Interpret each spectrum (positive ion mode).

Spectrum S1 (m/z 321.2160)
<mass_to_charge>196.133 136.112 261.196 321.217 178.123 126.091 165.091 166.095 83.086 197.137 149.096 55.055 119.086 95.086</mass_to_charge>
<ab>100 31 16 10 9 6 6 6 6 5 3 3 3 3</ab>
<annotation>"C11H18NO2+" "C9H14N+" "C16H25N2O+ (loss of C2H4O2)" "C18H29N2O3+ (precursor)" "C11H16NO+" "C7H12NO+" "C10H13O2+" "" "C6H11+" "" "" "" "" ""</annotation>
Interpretation: Best ion formula, uncertain: C18H29N2O3+. RT 222 s.

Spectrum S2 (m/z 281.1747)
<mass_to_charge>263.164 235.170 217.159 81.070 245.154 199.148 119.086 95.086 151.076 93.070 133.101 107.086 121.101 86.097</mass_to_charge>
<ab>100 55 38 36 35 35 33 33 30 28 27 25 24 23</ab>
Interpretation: Mass differences fit H2O to 263.164, 2 H2O to 245.154, CH2O2 to 235.170, CH2O2 + H2O to 217.159. By mass alone: 133.101 C10H13+, 121.101 C9H13+, 119.086 C9H11+, 107.086 C8H11+, 95.086 C7H11+, 93.070 C7H9+, 86.097 C5H12N+, 81.070 C6H9+. Often a marker: 86.097 (leucine or isoleucine immonium); isomers are possible. RT 220 s.

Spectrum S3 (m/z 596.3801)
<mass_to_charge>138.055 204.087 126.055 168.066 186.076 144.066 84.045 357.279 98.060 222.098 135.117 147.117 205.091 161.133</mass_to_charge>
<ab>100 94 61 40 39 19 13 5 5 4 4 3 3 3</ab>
<annotation>"C7H8NO2+" "C8H14NO5+" "C6H8NO2+" "C8H10NO3+" "C8H12NO4+" "C6H10NO3+" "C4H6NO+" "C24H37O2+" "C5H8NO+" "" "" "" "" ""</annotation>
Interpretation: [M+H]+ of C32H53NO9; a weak lead is CC(=O)NC1C(OC2CC3C4CCC(C(C)CCC(=O)O)C4(C)CCC3C3(C)CCC(O)CC23)OC(CO)C(O)C1O or something close to it. Class: Steroids and steroid derivatives. RT 222 s.
Chance of each structure for C32H53NO9 [M+H]+: CC(=O)NC1C(OC2CC3C4CCC(C(C)CCC(=O)O)C4(C)CCC3C3(C)CCC(O)CC23)OC(CO)C(O)C1O 11%; CC(=O)NC1C(OC2CCC3(C)C(C2)CC(O)C2C3CCC3(C)C(C(C)CCC(=O)O)CCC23)OC(CO)C(O)C1O 8%; CC(=O)NC1C(OC2CC3CC(O)CCC3(C)C3CCC4(C)C(C(C)CCC(=O)O)CCC4C23)OC(CO)C(O)C1O 5%; CC(=O)NC1C(OC2CCC3(C)C(CCC4C3CC(O)C3(C)C(C(C)CCC(=O)O)CCC43)C2)OC(CO)C(O)C1O 5%; CC(=O)NC1C(OC2CCC3(C)C(C2)C(O)CC2C4CCC(C(C)CCC(=O)O)C4(C)CCC23)OC(CO)C(O)C1O 4%; none of these 67%

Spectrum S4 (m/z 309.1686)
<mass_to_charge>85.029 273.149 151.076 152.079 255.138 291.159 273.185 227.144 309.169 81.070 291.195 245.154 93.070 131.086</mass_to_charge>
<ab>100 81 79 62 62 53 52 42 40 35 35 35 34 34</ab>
<annotation>"C4H5O2+" "C17H21O3+ (loss of 2 H2O)" "C9H11O2+" "" "C17H19O2+ (loss of 3 H2O)" "C17H23O4+ (loss of H2O)" "" "C16H19O+ (loss of CH6O4)" "C17H25O5+ (precursor)" "C6H9+" "" "C16H21O2+ (loss of CH2O2 + H2O)" "C7H9+" "C10H11+"</annotation>
Interpretation: Best ion formula, uncertain: C17H25O5+. A better scan would help confirm this. RT 219 s.

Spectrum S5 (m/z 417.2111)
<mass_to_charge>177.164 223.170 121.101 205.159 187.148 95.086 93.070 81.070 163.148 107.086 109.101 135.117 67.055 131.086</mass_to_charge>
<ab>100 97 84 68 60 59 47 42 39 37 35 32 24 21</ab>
<annotation>"C13H21+" "C14H23O2+" "C9H13+" "C14H21O+" "C14H19+" "C7H11+" "C7H9+" "C6H9+" "C12H19+" "C8H11+" "C8H13+" "C10H15+" "C5H7+" "C10H11+"</annotation>
Interpretation: Best ion formula, uncertain: C20H33O9+. RT 224 s.

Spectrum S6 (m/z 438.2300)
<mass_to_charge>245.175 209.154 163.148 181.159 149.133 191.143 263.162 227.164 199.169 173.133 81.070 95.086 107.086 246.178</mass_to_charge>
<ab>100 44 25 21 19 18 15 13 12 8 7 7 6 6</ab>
<annotation>"C13H25O4+" "C13H21O2+" "C12H19+" "C12H21O+" "C11H17+" "C13H19O+" "C14H24NaO3+" "C13H23O3+" "C12H23O2+" "C13H17+" "C6H9+" "C7H11+" "C8H11+" ""</annotation>
Interpretation: Best ion formula, uncertain: C21H37NNaO5S+. Another ion of the same compound would help confirm this. RT 219 s.

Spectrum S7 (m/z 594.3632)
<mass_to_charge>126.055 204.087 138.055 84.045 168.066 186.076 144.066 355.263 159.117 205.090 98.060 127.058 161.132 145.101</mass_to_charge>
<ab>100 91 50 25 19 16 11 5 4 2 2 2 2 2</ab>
<annotation>"C6H8NO2+" "C8H14NO5+" "C7H8NO2+" "C4H6NO+" "C8H10NO3+" "C8H12NO4+" "C6H10NO3+" "C24H35O2+" "C12H15+" "" "" "" "" ""</annotation>
Interpretation: [M+H]+ of C32H51NO9; a weak lead is CC(=O)NC1C(OC2C=C3CC(O)CCC3(C)C3CCC4(C)C(C(C)CCC(=O)O)CCC4C23)OC(CO)C(O)C1O or something close to it. Class: Steroids and steroid derivatives. RT 224 s.
Chance of each structure: CC(=O)NC1C(OC2C=C3CC(O)CCC3(C)C3CCC4(C)C(C(C)CCC(=O)O)CCC4C23)OC(CO)C(O)C1O as [M+H]+ 34%; CC(=O)NC1C(OC2CCC3(C)C(C2)C(O)C(O)C2C4CCC(C(C)CCC(=O)O)C4(C)CCC23)OC(CO)C(O)C1O as [M+H-H2O]+ 8%; none of these 58%

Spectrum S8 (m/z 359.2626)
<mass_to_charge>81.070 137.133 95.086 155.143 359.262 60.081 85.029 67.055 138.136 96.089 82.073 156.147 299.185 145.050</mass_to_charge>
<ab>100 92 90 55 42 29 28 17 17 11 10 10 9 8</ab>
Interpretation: By mass alone: 137.133 C10H17+, 95.086 C7H11+, 85.029 C4H5O2+, 81.070 C6H9+, 67.055 C5H7+, 60.081 C3H10N+. Often a marker: 85.029 (the acylcarnitine marker); isomers are possible. RT 223 s.

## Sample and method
Source: Homo sapiens
Instrument: Q Exactive
Preparation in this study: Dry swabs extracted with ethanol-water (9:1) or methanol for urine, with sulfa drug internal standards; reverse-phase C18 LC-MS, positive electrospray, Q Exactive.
Material: urine
Extract: methanol
Clinical group: healthy
Method: C18 positive ESI, Q Exactive
Title: Amerindians UrbanizationGradient
Accession: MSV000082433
